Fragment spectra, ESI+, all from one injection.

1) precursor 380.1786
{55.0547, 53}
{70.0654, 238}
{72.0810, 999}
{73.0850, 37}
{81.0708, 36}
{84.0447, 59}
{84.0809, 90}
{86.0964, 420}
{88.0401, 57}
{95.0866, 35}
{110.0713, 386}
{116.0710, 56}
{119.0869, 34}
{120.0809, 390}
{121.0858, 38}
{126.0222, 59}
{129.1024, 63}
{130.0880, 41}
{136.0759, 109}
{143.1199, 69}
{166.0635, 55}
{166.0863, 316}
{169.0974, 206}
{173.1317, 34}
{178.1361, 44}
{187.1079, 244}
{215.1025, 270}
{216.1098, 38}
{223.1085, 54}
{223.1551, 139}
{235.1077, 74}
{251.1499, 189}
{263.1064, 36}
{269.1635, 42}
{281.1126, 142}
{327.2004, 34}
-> C18H26N3O6+; most likely C18H25N3O6 as [M+H]+. No structure assigned. Likely class: Polypeptides. Observed at 129 s.
Assigned peaks: 55.0547 C4H7+ | 70.0654 C4H8N+ | 72.0810 C4H10N+ | 84.0447 C4H6NO+ | 84.0809 C5H10N+ | 86.0964 C5H12N+ | 88.0401 C3H6NO2+ | 110.0713 C5H8N3+ | 116.0710 C5H10NO2+ | 120.0809 C8H10N+ | 129.1024 C6H13N2O+ | 136.0759 C8H10NO+ | 166.0863 C9H12NO2+ | 169.0974 C8H13N2O2+ | 187.1079 C8H15N2O3+ loss of C10H11NO3 | 215.1025 C9H15N2O4+ loss of C9H11NO2 | 223.1085 C11H15N2O3+ loss of C7H11NO3 | 235.1077 C12H15N2O3+ loss of C6H11NO3 | 269.1635 C17H21N2O+ loss of CH5NO5 | 281.1126 C13H17N2O5+ loss of C5H9NO
Ranked candidates for C18H25N3O6 [M+H]+: Val-Asp-Phe, CC(C)C(N)C(=O)NC(CC(=O)O)C(=O)NC(Cc1ccccc1)C(=O)O: 30% | not listed: 70%

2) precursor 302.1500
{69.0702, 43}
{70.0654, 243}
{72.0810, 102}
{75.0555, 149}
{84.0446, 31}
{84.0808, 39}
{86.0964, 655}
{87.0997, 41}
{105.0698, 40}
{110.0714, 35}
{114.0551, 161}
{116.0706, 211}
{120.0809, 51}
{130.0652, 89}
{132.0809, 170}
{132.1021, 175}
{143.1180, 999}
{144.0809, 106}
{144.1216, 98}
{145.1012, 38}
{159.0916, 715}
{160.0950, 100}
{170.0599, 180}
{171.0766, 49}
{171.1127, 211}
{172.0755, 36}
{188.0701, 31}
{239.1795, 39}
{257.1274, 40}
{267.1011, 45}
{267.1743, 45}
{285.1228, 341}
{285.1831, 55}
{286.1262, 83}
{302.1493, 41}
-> Likely trp-pro, NC(Cc1c[nH]c2ccccc12)C(=O)N1CCCC1C(=O)O or a close isomer (C16H19N3O3, [M+H]+). Likely class: Carboxylic acids and derivatives. Observed at 129 s.
Assigned peaks: 69.0702 C5H9+ | 70.0654 C4H8N+ | 72.0810 C4H10N+ | 75.0555 C2H7N2O+ | 86.0964 C5H12N+ | 114.0551 C5H8NO2+ loss of C11H12N2O | 116.0706 C5H10NO2+ loss of C11H10N2O | 120.0809 C8H10N+ loss of C8H10N2O3 | 130.0652 C9H8N+ loss of C7H12N2O3 | 132.0809 C9H10N+ loss of C7H10N2O3 | 132.1021 C6H14NO2+ loss of C10H6N2O | 143.1180 C7H15N2O+ loss of C9H5NO2 | 144.0809 C10H10N+ loss of C6H10N2O3 | 159.0916 C10H11N2+ loss of C6H9NO3 | 170.0599 C11H8NO+ loss of C5H12N2O2 | 171.0766 C7H11N2O3+ loss of C9H9N | 171.1127 C8H15N2O2+ loss of C8H5NO | 257.1274 C15H17N2O2+ loss of CH3NO | 285.1228 C16H17N2O3+ loss of NH3 | 302.1493 C16H20N3O3+ (precursor)
Ranked candidates for C16H19N3O3 [M+H]+: trp-pro, NC(Cc1c[nH]c2ccccc12)C(=O)N1CCCC1C(=O)O: 79% | not listed: 21%

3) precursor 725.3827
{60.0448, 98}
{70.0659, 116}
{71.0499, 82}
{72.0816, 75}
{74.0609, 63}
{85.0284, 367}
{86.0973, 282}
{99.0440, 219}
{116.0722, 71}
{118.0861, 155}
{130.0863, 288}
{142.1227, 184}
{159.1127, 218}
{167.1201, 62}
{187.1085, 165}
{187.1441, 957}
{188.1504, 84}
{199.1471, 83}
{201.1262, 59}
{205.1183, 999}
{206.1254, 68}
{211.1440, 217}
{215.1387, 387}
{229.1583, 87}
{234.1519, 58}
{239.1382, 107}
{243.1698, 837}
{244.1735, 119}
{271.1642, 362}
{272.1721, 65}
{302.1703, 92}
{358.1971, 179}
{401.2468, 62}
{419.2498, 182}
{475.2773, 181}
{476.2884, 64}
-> Small ions: 118.0861 C5H12NO2+, 86.0973 C5H12N+, 85.0284 C4H5O2+, 74.0609 C3H8NO+, 72.0816 C4H10N+, 71.0499 C4H7O+, 70.0659 C4H8N+, 60.0448 C2H6NO+. Often a marker: 86.0973 (leucine or isoleucine immonium); isomers are possible. Observed at 130 s.

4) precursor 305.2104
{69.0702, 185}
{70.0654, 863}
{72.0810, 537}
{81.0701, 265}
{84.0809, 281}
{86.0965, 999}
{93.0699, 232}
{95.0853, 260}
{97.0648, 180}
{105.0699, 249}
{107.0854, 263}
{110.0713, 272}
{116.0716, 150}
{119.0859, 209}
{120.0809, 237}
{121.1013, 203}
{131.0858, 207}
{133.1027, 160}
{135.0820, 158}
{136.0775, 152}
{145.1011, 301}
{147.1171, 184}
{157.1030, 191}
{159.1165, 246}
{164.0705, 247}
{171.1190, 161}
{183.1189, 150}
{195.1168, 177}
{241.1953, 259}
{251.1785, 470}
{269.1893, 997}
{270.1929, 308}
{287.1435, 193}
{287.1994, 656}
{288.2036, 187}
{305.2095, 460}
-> Neutral losses: H2O to 287.1994, 2 H2O to 269.1893, 3 H2O to 251.1785, CH2O2 + H2O to 241.1953. Small ions: 159.1165 C12H15+, 147.1171 C11H15+, 145.1011 C11H13+, 131.0858 C10H11+, 121.1013 C9H13+, 119.0859 C9H11+, 116.0716 C5H10NO2+, 107.0854 C8H11+, 105.0699 C8H9+, 95.0853 C7H11+, 93.0699 C7H9+, 86.0965 C5H12N+, 84.0809 C5H10N+, 81.0701 C6H9+, 72.0810 C4H10N+, 70.0654 C4H8N+, 69.0702 C5H9+. Often a marker: 86.0965 (leucine or isoleucine immonium), 84.0809 (lysine or pipecolate immonium), 70.0654 (proline immonium); isomers are possible. Observed at 130 s.

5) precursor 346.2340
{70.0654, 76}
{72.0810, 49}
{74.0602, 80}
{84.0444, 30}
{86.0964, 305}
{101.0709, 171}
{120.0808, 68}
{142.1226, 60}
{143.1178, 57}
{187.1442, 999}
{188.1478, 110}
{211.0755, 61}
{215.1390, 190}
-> Tentatively Thr-Leu-Ile, CCC(C)C(NC(=O)C(CC(C)C)NC(=O)C(N)C(C)O)C(=O)O or a related isomer (C16H31N3O5, [M+H]+). Likely class: Polypeptides. Observed at 131 s.
Assigned peaks: 70.0654 C4H8N+ | 72.0810 C4H10N+ | 74.0602 C3H8NO+ | 86.0964 C5H12N+ | 101.0709 C4H9N2O+ | 120.0808 C8H10N+ | 142.1226 C8H16NO+ | 143.1178 C7H15N2O+ | 187.1442 C9H19N2O2+ loss of C7H13NO3 | 215.1390 C10H19N2O3+ loss of C6H13NO2
Ranked candidates for C16H31N3O5 [M+H]+: Thr-Ile-Ile, CCC(C)C(NC(=O)C(NC(=O)C(N)C(C)O)C(C)CC)C(=O)O: 13% | Thr-Ile-Leu, CCC(C)C(NC(=O)C(N)C(C)O)C(=O)NC(CC(C)C)C(=O)O: 7% | Thr-Leu-Ile, CCC(C)C(NC(=O)C(CC(C)C)NC(=O)C(N)C(C)O)C(=O)O: 5% | not listed: 75%

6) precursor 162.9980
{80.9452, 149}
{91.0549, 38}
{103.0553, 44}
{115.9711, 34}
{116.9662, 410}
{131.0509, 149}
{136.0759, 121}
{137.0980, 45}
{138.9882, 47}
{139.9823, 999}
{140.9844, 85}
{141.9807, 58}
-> Likely inorganic or metal-containing ion. Observed at 132 s.

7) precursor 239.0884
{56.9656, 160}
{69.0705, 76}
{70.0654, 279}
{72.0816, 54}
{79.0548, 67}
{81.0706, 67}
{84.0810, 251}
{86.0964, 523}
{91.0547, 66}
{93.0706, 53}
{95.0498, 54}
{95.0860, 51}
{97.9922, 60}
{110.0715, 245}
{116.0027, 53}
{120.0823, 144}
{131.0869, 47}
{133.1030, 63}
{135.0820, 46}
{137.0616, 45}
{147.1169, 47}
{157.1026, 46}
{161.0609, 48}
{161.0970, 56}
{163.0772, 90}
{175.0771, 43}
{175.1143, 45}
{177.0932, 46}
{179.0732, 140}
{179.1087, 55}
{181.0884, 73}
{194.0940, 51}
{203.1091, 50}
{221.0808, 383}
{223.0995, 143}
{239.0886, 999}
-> Small ions: 95.0860 C7H11+, 95.0498 C6H7O+, 93.0706 C7H9+, 86.0964 C5H12N+, 81.0706 C6H9+, 79.0548 C6H7+, 69.0705 C5H9+. Often a marker: 86.0964 (leucine or isoleucine immonium); isomers are possible. Tentative formulas, best first: C6H16N4O4P+, score 0.25. Observed at 133 s.

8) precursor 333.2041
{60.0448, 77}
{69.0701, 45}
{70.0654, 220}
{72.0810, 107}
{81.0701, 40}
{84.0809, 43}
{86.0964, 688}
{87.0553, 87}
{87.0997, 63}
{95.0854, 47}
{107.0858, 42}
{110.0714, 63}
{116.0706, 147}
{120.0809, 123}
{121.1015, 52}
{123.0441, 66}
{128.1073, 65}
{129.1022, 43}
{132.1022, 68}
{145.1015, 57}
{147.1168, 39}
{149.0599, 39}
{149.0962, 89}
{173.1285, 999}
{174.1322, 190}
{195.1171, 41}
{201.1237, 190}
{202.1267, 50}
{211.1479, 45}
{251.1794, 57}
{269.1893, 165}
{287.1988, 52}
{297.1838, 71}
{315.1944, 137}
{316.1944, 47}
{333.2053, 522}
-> Neutral losses: H2O to 315.1944, CH2O2 + H2O to 269.1893. Small ions: 145.1015 C11H13+, 121.1015 C9H13+, 120.0809 C8H10N+, 116.0706 C5H10NO2+, 87.0553 C3H7N2O+, 86.0964 C5H12N+, 72.0810 C4H10N+, 70.0654 C4H8N+, 60.0448 C2H6NO+. Often a marker: 86.0964 (leucine or isoleucine immonium), 70.0654 (proline immonium); isomers are possible. Tentative formulas, best first: C15H29N2O6+, score 0.09. Observed at 133 s.

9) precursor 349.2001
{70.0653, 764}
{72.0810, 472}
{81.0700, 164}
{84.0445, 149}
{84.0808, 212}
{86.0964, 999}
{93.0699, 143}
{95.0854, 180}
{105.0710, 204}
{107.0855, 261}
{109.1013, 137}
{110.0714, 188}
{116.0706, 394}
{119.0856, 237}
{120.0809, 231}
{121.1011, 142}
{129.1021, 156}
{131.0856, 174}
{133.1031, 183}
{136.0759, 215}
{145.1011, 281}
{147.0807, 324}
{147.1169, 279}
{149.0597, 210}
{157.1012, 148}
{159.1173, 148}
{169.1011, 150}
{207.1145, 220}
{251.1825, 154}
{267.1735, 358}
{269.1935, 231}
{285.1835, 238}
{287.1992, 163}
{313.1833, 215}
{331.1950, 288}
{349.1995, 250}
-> Neutral losses: CH2O2 + H2O to 285.1835. Small ions: 169.1011 C13H13+, 159.1173 C12H15+, 157.1012 C12H13+, 147.1169 C11H15+, 145.1011 C11H13+, 131.0856 C10H11+, 121.1011 C9H13+, 120.0809 C8H10N+, 119.0856 C9H11+, 116.0706 C5H10NO2+, 109.1013 C8H13+, 107.0855 C8H11+, 105.0710 C8H9+, 95.0854 C7H11+, 93.0699 C7H9+, 86.0964 C5H12N+, 84.0808 C5H10N+, 84.0445 C4H6NO+, 81.0700 C6H9+, 72.0810 C4H10N+, 70.0653 C4H8N+. Often a marker: 120.0809 (phenylalanine immonium), 86.0964 (leucine or isoleucine immonium), 84.0808 (lysine or pipecolate immonium); isomers are possible. Observed at 133 s.

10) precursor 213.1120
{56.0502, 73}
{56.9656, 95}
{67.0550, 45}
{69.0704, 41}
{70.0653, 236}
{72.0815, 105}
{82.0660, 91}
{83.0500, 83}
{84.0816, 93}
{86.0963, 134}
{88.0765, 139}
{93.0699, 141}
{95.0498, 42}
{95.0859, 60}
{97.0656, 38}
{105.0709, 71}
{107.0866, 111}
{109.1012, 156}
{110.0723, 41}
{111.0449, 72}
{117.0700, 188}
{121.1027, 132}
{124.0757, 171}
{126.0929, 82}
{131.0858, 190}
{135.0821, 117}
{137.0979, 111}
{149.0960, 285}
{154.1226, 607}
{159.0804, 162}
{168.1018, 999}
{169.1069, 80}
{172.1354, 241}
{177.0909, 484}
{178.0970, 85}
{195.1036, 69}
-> Neutral losses: 2 H2O to 177.0909, 3 H2O to 159.0804, CH2O2 + H2O to 149.0960. Small ions: 111.0449 C6H7O2+, 109.1012 C8H13+, 107.0866 C8H11+, 105.0709 C8H9+, 95.0859 C7H11+, 93.0699 C7H9+, 88.0765 C4H10NO+, 84.0816 C5H10N+, 83.0500 C5H7O+, 82.0660 C5H8N+, 72.0815 C4H10N+, 70.0653 C4H8N+, 56.0502 C3H6N+. Often a marker: 70.0653 (proline immonium); isomers are possible. Observed at 134 s.

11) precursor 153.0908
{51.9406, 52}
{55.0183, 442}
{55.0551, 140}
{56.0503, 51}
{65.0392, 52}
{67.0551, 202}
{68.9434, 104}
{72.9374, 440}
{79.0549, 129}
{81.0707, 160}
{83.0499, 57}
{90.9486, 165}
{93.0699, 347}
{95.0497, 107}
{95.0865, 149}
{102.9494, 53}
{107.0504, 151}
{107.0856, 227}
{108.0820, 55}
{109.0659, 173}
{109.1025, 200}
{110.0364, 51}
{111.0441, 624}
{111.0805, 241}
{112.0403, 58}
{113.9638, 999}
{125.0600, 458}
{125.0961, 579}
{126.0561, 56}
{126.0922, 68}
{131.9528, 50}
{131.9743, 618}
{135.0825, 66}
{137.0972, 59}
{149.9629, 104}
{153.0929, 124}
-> Composition C9H13O2+; not identified further. Observed at 134 s.
Assigned peaks: 55.0183 C3H3O+ loss of C6H10O | 55.0551 C4H7+ loss of C5H6O2 | 65.0392 C5H5+ loss of C4H8O2 | 67.0551 C5H7+ loss of C4H6O2 | 79.0549 C6H7+ loss of C3H6O2 | 81.0707 C6H9+ loss of C3H4O2 | 83.0499 C5H7O+ loss of C4H6O | 93.0699 C7H9+ loss of C2H4O2 | 95.0497 C6H7O+ loss of C3H6O | 95.0865 C7H11+ loss of C2H2O2 | 107.0504 C7H7O+ loss of C2H6O | 107.0856 C8H11+ loss of CH2O2 | 109.0659 C7H9O+ loss of C2H4O | 111.0441 C6H7O2+ loss of C3H6 | 111.0805 C7H11O+ loss of C2H2O | 125.0600 C7H9O2+ loss of C2H4 | 125.0961 C8H13O+ loss of CO

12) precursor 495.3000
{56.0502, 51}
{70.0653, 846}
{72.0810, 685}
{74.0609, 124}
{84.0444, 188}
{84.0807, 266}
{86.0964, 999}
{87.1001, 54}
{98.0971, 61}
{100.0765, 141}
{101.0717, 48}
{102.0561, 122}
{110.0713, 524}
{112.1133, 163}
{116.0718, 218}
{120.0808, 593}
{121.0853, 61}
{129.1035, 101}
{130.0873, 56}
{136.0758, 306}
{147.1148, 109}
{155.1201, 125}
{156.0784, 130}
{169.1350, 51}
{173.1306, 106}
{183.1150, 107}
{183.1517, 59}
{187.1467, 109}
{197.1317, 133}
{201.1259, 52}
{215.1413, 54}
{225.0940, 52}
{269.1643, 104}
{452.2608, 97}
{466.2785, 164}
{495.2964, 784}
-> Ion formula probably C28H39N4O4+. A better scan would help confirm this. Observed at 134 s.
Assigned peaks: 56.0502 C3H6N+ | 70.0653 C4H8N+ | 72.0810 C4H10N+ | 74.0609 C3H8NO+ | 84.0444 C4H6NO+ | 84.0807 C5H10N+ | 86.0964 C5H12N+ | 98.0971 C6H12N+ | 100.0765 C5H10NO+ | 101.0717 C4H9N2O+ | 102.0561 C4H8NO2+ | 110.0713 C5H8N3+ | 112.1133 C7H14N+ | 116.0718 C5H10NO2+ | 120.0808 C8H10N+ | 130.0873 C6H12NO2+ | 136.0758 C8H10NO+ | 187.1467 C14H19+ | 197.1317 C15H17+ | 269.1643 C17H21N2O+ | 495.2964 C28H39N4O4+ (precursor)
Ranked candidates for C28H38N4O4 [M+H]+: O=C1CC2NCCCNCCCCN(CCCN1)C(=O)CCc1ccc(O)c(c1)Oc1ccc2cc1 (in silico): 11% | not listed: 89%

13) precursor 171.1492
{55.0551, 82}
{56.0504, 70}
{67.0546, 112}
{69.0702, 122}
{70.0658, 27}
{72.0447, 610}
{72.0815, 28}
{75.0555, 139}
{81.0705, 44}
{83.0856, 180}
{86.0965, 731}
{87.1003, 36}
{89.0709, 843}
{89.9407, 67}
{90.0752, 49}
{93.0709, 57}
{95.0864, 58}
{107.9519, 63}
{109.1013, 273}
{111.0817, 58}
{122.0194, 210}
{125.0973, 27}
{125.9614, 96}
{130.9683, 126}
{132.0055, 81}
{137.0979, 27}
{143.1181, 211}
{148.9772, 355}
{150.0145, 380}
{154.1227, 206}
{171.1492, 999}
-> C9H19N2O+; most likely C9H18N2O as [M+H]+. No structure assigned. A better scan would help confirm this. Observed at 136 s.
Assigned peaks: 55.0551 C4H7+ loss of C5H12N2O | 56.0504 C3H6N+ loss of C6H13NO | 67.0546 C5H7+ loss of C4H12N2O | 69.0702 C5H9+ loss of C4H10N2O | 72.0447 C3H6NO+ loss of C6H13N | 75.0555 C2H7N2O+ loss of C7H12 | 81.0705 C6H9+ loss of C3H10N2O | 83.0856 C6H11+ loss of C3H8N2O | 86.0965 C5H12N+ loss of C4H7NO | 89.0709 C3H9N2O+ loss of C6H10 | 93.0709 C7H9+ loss of C2H10N2O | 95.0864 C7H11+ loss of C2H8N2O | 109.1013 C8H13+ loss of CH6N2O | 111.0817 C7H11O+ loss of C2H8N2 | 143.1181 C7H15N2O+ loss of C2H4 | 154.1227 C9H16NO+ loss of NH3 | 171.1492 C9H19N2O+ (precursor)
Ranked candidates for C9H18N2O [M+H]+: 3-Cyclohexyl-1,1-dimethylurea, CN(C)C(=O)NC1CCCCC1: 17% | not listed: 83%

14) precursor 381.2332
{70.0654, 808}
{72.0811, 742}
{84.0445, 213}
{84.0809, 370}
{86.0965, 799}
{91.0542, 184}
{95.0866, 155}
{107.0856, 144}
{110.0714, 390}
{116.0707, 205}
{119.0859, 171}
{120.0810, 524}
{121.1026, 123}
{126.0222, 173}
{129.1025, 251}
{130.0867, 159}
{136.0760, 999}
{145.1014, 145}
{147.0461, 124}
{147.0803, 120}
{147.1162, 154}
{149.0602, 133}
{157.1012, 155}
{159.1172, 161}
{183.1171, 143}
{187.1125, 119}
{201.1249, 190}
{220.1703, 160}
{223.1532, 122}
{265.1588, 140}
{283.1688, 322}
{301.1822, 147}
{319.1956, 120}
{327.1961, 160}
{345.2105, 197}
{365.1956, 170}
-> Neutral losses: 2 H2O to 345.2105. Small ions: 159.1172 C12H15+, 157.1012 C12H13+, 145.1014 C11H13+, 120.0810 C8H10N+, 119.0859 C9H11+, 116.0707 C5H10NO2+, 107.0856 C8H11+, 95.0866 C7H11+, 91.0542 C7H7+, 86.0965 C5H12N+, 84.0809 C5H10N+, 84.0445 C4H6NO+, 72.0811 C4H10N+, 70.0654 C4H8N+. Often a marker: 120.0810 (phenylalanine immonium), 91.0542 (benzyl or tropylium), 86.0965 (leucine or isoleucine immonium); isomers are possible. Observed at 137 s.

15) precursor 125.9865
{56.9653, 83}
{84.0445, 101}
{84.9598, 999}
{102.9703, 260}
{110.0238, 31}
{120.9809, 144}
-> Likely calcium adduct ion: CaC3H4NO2+. Observed at 137 s.

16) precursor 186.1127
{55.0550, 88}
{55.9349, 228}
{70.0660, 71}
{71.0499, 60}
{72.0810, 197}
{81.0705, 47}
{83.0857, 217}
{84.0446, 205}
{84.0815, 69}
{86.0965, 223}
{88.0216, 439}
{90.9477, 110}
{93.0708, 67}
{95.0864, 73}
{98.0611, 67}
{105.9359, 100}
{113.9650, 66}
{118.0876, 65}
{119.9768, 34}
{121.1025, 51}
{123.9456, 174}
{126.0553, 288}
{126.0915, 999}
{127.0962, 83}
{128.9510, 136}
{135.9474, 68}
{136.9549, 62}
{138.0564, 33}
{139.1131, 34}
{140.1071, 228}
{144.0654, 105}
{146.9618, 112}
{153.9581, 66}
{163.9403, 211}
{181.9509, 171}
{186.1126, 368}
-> C9H16NO3+; most likely C9H15NO3 as [M+H]+. No structure assigned. Observed at 137 s.
Assigned peaks: 55.0550 C4H7+ loss of C5H9NO3 | 70.0660 C4H8N+ loss of C5H8O3 | 71.0499 C4H7O+ loss of C5H9NO2 | 72.0810 C4H10N+ loss of C5H6O3 | 81.0705 C6H9+ loss of C3H7NO3 | 83.0857 C6H11+ loss of C3H5NO3 | 84.0446 C4H6NO+ loss of C5H10O2 | 84.0815 C5H10N+ loss of C4H6O3 | 86.0965 C5H12N+ loss of C4H4O3 | 93.0708 C7H9+ loss of C2H7NO3 | 95.0864 C7H11+ loss of C2H5NO3 | 98.0611 C5H8NO+ loss of C4H8O2 | 126.0553 C6H8NO2+ loss of C3H8O | 126.0915 C7H12NO+ loss of C2H4O2 | 140.1071 C8H14NO+ loss of CH2O2 | 144.0654 C6H10NO3+ loss of C3H6 | 186.1126 C9H16NO3+ (precursor)

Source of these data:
Species: Mus musculus
Mass spectrometer: Q-Exactive
Preparation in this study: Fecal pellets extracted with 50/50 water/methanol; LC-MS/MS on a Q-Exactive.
This injection: material: feces; latitude and longitude as deposited: 32.84 N, 117.26 W; dose: 4 weeks; time: collection 5; genotype: LDLR knockout; cage: 10; medium: high-fat diet; extract: 50/50 water/methanol; setting: In chamber; treatment: intermittent hypoxia (IHH)
Dataset: Mouse Fecal Metabolites
Repository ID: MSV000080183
